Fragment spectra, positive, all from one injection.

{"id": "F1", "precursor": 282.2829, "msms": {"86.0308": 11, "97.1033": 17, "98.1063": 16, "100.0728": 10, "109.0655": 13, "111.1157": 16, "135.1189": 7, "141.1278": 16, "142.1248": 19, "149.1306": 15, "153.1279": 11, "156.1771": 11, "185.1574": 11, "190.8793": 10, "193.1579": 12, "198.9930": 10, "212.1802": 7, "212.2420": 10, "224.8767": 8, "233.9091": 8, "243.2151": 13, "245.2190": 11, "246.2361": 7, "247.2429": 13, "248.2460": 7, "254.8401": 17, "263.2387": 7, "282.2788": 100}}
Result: Best ion formula, uncertain: C18H36NO+. This scan alone may not settle the call. RT = 7.1 min

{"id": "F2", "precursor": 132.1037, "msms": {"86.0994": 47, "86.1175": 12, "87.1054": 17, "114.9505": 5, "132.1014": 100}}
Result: C6H14NO2+; most likely C6H13NO2 as [M+H]+. No structure assigned. RT = 7.1 min

{"id": "F3", "precursor": 734.5858, "msms": {"104.1060": [5, "C5H14NO+"], "184.0730": 100, "185.0775": 5, "327.2078": 4, "429.2532": 3, "496.6760": 3, "506.3735": [6, "C25H53N3O5P+"], "549.4858": 3, "606.8294": 4, "731.6010": 12, "732.5916": 15}}
Result: Best ion formula, uncertain: C39H81N3O7P+. RT = 7.1 min

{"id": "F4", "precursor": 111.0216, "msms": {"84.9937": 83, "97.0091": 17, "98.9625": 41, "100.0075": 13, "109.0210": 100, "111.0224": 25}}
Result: Best ion formula, uncertain: C2H8O3P+. Much of the strong signal is not assigned to this ion. RT = 7.3 min

{"id": "F5", "precursor": 565.5696, "msms": {"158.9792": 5, "160.9719": 5, "169.9914": 7, "175.9851": 9, "188.0494": 5, "225.1080": 5, "245.0647": 7, "253.2142": 5, "266.1036": 7, "281.2995": [7, "C18H37N2+"], "282.2773": [64, "C18H36NO+"], "283.2839": 7, "299.3123": 29, "307.9148": 9, "309.3244": [8, "C20H41N2+"], "310.3112": [54, "C20H40NO+"], "311.3150": 21, "314.0344": 3, "327.3275": [8, "C21H43O2+"], "391.1870": 4, "405.8353": 5, "441.8224": 2, "464.2642": 5, "477.9482": 7, "496.4503": 5, "504.3371": 4, "544.9130": 6, "565.5653": [100, "C36H73N2O2+ precursor"]}}
Result: [M+H]+ of C36H72N2O2; a weak lead is N-[2-(hexadecanoylamino)ethyl]octadecanamide, CCCCCCCCCCCCCCCCCC(=O)NCCNC(=O)CCCCCCCCCCCCCCC or something close to it. This scan alone may not settle the call. RT = 7.6 min.
Ranked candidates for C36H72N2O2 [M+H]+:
N-[2-(hexadecanoylamino)ethyl]octadecanamide, CCCCCCCCCCCCCCCCCC(=O)NCCNC(=O)CCCCCCCCCCCCCCC: 0.69
not listed: 0.31

{"id": "F6", "precursor": 834.6147, "msms": {"184.0739": [100, "C5H15NO4P+"], "185.0759": 10, "653.5619": 4}}
Result: Tentatively the lipid PC 40:6 (C48H84NO8P, [M+H]+). RT = 7.6 min

{"id": "F7", "precursor": 565.5713, "msms": {"127.1538": 7, "158.9833": 5, "184.0758": 8, "207.2012": 8, "211.0330": 8, "221.0774": 7, "223.9814": 6, "232.1130": 8, "267.2769": 4, "281.3017": 17, "282.2826": [59, "C18H36NO+"], "283.2711": 18, "299.3036": [17, "C18H39N2O+"], "300.3085": 3, "309.3175": [8, "C21H41O+"], "310.3134": [30, "C20H40NO+"], "311.3078": [32, "C19H39N2O+"], "323.9159": 11, "327.3396": [10, "C20H43N2O+"], "367.7885": 5, "465.2025": 7, "478.9978": 9, "483.7677": 9, "507.3509": 6, "543.2193": 4, "544.3464": 3, "561.0456": 6, "565.5640": [100, "C36H73N2O2+ precursor"]}}
Result: [M+H]+ of C36H72N2O2; a weak lead is N-[2-(hexadecanoylamino)ethyl]octadecanamide, CCCCCCCCCCCCCCCCCC(=O)NCCNC(=O)CCCCCCCCCCCCCCC or something close to it. This scan alone may not settle the call. RT = 7.6 min.
Ranked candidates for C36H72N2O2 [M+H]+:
N-[2-(hexadecanoylamino)ethyl]octadecanamide, CCCCCCCCCCCCCCCCCC(=O)NCCNC(=O)CCCCCCCCCCCCCCC: 0.69
not listed: 0.31

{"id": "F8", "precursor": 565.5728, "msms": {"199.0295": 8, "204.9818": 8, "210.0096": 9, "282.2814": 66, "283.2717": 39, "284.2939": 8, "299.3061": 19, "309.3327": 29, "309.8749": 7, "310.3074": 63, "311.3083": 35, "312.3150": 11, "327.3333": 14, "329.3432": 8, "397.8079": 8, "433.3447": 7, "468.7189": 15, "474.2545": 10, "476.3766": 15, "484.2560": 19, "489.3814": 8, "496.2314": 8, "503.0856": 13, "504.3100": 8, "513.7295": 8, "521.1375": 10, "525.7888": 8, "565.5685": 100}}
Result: Best ion formula, uncertain: C36H73N2O2+. RT = 7.6 min

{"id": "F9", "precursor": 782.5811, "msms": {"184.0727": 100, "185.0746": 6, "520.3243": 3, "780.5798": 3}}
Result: Best ion formula, uncertain: C42H82NNaO8P+. Another ion of the same compound would help confirm this. RT = 7.8 min

{"id": "F10", "precursor": 731.6177, "msms": {"104.1067": 3, "162.1382": 3, "184.0733": [100, "C5H15NO4P+"], "185.0725": 5, "360.2193": 3, "369.3450": 3, "729.5853": 12}}
Result: Best ion formula, uncertain: C41H84N2O6P+. This scan alone may not settle the call. RT = 7.9 min

{"id": "F11", "precursor": 806.5803, "msms": {"184.0743": [100, "C5H15NO4P+"], "185.0799": 5}}
Result: Best ion formula, uncertain: C46H81NO8P+. Likely class: Glycerophospholipids. RT = 7.9 min

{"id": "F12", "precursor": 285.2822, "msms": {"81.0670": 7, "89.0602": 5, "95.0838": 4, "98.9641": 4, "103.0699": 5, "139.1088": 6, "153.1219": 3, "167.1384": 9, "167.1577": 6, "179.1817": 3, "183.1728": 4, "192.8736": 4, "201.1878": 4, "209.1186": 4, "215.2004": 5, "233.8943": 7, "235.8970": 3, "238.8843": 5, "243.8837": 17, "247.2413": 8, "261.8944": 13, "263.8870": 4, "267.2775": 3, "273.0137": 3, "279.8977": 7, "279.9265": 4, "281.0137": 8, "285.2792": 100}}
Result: No confident formula. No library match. RT = 7.9 min

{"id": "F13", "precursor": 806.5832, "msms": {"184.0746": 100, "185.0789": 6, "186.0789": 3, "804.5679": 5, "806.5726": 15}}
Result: C46H81NO8P+; most likely C46H80NO8P as [M+H]+. No structure assigned. Likely class: Glycerophospholipids. This scan alone may not settle the call. RT = 8.0 min

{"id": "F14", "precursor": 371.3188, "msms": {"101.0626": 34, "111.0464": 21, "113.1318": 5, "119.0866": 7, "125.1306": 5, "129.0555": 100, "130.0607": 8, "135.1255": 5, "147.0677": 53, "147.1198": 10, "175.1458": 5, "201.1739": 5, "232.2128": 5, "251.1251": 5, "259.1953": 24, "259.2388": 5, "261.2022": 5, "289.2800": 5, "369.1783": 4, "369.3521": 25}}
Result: Ion formula C22H43O4+; adduct and structure open. This scan alone may not settle the call. Much of the strong signal is not assigned to this ion. RT = 8.1 min

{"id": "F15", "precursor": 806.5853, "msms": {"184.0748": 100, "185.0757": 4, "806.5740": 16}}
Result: Best ion formula, uncertain: C45H86KNO6P+. Another ion of the same compound would help confirm this. RT = 8.1 min

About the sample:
Organism or sample type: Homo sapiens
Instrument: maXis
Preparation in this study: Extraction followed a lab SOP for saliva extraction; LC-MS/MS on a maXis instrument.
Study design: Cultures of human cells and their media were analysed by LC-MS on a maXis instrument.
This injection: material: cell culture; method: maXis
Project: Human cell cultures
